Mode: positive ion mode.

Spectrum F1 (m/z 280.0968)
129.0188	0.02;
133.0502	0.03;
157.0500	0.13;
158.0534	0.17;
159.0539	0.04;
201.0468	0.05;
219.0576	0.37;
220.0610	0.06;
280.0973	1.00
Tentative composition C18H16OP+. What was isolated is the M+1 isotope of that ion. Retention 7.2 min.

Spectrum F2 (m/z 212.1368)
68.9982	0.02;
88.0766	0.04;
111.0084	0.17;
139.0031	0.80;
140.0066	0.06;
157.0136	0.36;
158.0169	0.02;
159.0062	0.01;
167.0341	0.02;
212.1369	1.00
No confident match or formula. Retention 7.0 min.

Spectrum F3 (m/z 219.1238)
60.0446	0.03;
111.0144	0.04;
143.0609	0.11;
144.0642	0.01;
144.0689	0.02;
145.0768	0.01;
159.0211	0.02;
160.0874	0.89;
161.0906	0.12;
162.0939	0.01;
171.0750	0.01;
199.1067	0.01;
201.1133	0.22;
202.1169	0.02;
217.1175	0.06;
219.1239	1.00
Losses from the precursor: H2O to 201.1133. Fragments with one fitting formula: 160.0874 C9H10N3+, 143.0609 C9H7N2+. Retention 7.1 min.

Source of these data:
Source: Homo sapiens
Mass spectrometer: Q Exactive
Sample metadata: material: cultured cells
Project: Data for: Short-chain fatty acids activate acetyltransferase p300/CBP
